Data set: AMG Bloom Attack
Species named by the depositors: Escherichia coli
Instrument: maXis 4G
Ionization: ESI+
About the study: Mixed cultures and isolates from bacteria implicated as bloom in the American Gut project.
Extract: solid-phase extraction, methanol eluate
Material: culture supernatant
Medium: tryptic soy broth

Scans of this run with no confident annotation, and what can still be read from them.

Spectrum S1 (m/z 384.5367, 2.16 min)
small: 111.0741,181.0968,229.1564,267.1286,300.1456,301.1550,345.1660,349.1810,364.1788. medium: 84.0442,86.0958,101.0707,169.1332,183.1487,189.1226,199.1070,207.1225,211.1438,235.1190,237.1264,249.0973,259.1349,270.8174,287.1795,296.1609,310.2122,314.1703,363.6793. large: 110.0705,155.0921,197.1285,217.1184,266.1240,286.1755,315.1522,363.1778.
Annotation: Low-mass fragments fit 101.0707 C4H9N2O+, 86.0958 C5H12N+. Commonly read as 86.0958 (leucine or isoleucine immonium), though other structures fit.

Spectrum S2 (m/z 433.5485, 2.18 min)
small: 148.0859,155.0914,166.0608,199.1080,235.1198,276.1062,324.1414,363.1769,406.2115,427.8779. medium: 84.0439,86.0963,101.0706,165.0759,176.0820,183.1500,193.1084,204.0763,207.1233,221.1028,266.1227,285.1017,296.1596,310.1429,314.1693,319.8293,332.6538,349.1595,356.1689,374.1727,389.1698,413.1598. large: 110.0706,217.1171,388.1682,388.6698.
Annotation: Low-mass fragments fit 101.0706 C4H9N2O+, 86.0963 C5H12N+. Commonly read as 86.0963 (leucine or isoleucine immonium), though other structures fit.

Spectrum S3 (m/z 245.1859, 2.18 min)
small: 87.1007,116.0712 [C5H10NO2+],147.1121 [C6H15N2O2+ loss of C6H10O],199.1793,218.1440,228.1023. medium: 84.0434 [C4H6NO+],84.0804 [C5H10N+],120.0793 [C8H10N+],129.1015 [C6H13N2O+],130.0494 [C5H8NO3+],130.0831,217.1317,245.1848 [C12H25N2O3+ (precursor)]. large: 86.0959 [C5H12N+].
Annotation: Likely formula C12H24N2O3 ([M+H]+, ion C12H25N2O3+). Likely class: Carboxylic acids and derivatives. A better scan would help confirm this. Estimated probability 0.77.

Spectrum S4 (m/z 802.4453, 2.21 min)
small: 84.0808 [C5H10N+],129.1017 [C6H13N2O+],130.0498 [C5H8NO3+],136.0761 [C8H10NO+],155.1195,172.1452,181.1333 [C10H17N2O+],182.1294 [C9H16N3O+],183.1494 [C10H19N2O+],197.1286,200.1393 [C9H18N3O2+],227.1023,233.1270,245.1324,261.1238,271.2104 [C13H27N4O2+],281.1961,282.1799,299.2077 [C14H27N4O3+],396.2578,407.1927,504.2465,505.2452,559.3260,576.3006. medium: 147.0756 [C5H11N2O3+]. large: 244.1286,802.4448 [C38H60N9O10+ (precursor)].
Annotation: Tentatively CC(NC(=O)C(N)CCCCN)C(=O)NC(C(=O)N1CCCC1C(=O)NC(Cc1ccc(O)cc1)C(=O)N1CCCC1C(=O)NC(CCC(N)=O)C(=O)O)C(C)C or a related isomer (C38H59N9O10, [M+H]+). Likely class: Carboxylic acids and derivatives. Estimated probability 0.56.
Candidates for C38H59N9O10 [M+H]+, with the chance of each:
  CC(NC(=O)C(N)CCCCN)C(=O)NC(C(=O)N1CCCC1C(=O)NC(Cc1ccc(O)cc1)C(=O)N1CCCC1C(=O)NC(CCC(N)=O)C(=O)O)C(C)C (56%)
  something else (44%)

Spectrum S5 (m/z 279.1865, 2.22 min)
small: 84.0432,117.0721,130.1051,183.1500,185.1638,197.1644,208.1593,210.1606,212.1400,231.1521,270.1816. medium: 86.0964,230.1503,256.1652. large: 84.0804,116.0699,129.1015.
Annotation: Low-mass fragments fit 116.0699 C5H10NO2+, 86.0964 C5H12N+, 84.0804 C5H10N+. Commonly read as 86.0964 (leucine or isoleucine immonium), 84.0804 (lysine or pipecolate immonium), though other structures fit.

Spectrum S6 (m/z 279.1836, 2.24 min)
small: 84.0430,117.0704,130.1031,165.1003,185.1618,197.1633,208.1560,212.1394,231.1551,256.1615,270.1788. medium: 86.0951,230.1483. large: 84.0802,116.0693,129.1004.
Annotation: Low-mass fragments fit 116.0693 C5H10NO2+, 86.0951 C5H12N+, 84.0802 C5H10N+. Commonly read as 86.0951 (leucine or isoleucine immonium), 84.0802 (lysine or pipecolate immonium), though other structures fit.

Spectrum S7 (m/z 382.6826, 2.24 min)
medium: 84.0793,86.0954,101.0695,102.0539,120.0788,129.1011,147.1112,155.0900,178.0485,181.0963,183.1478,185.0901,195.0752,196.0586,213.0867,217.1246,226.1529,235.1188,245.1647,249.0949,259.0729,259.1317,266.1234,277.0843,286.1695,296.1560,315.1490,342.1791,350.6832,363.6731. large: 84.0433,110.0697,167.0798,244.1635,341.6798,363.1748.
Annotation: Low-mass fragments fit 147.1112 C6H15N2O2+, 102.0539 C4H8NO2+, 101.0695 C4H9N2O+, 86.0954 C5H12N+, 84.0793 C5H10N+. Commonly read as 86.0954 (leucine or isoleucine immonium), 84.0793 (lysine or pipecolate immonium), though other structures fit.

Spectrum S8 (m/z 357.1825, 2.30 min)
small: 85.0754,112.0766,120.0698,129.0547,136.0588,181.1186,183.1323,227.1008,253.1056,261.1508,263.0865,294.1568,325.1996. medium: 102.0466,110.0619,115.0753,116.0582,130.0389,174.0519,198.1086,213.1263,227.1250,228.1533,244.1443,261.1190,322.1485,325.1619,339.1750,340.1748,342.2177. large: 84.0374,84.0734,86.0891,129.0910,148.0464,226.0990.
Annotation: Low-mass fragments fit 112.0766 C6H10NO+.

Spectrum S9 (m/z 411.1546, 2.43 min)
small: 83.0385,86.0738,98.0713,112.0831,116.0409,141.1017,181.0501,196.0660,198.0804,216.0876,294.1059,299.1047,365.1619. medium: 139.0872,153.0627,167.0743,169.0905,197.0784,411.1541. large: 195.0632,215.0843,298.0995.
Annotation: Ranked ion formulas (unconfirmed): C14H27N4O8S+ (score 0.16, explains 94%).

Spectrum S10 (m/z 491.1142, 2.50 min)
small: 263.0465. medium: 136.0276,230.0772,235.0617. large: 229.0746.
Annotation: Ranked ion formulas (unconfirmed): C18H23N2O14+ (score 0.10, explains 100%).

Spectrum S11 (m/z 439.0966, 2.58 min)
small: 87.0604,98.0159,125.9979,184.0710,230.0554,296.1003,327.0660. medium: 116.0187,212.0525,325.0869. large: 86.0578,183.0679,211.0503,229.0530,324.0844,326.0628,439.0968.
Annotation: No annotation.

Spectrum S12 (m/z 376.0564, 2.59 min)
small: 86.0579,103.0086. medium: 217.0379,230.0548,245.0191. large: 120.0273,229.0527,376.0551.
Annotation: Unknown.

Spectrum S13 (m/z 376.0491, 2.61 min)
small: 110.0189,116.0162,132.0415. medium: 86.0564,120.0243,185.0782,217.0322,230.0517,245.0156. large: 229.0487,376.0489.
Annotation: No confident match or formula.

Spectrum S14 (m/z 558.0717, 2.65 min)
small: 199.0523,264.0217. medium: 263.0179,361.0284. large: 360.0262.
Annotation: Ranked ion formulas (unconfirmed): C25H20NO12S+ (score 0.16, explains 100%).

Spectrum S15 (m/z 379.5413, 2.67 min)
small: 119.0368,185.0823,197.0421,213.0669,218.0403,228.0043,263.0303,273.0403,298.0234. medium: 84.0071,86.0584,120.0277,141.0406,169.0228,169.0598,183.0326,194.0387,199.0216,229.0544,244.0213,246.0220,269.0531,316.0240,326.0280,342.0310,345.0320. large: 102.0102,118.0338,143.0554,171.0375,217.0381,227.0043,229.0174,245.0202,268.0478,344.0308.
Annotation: Low-mass fragments fit 169.0228 C6H5N2O4+, 86.0584 C4H8NO+, 84.0071 C3H2NO2+.
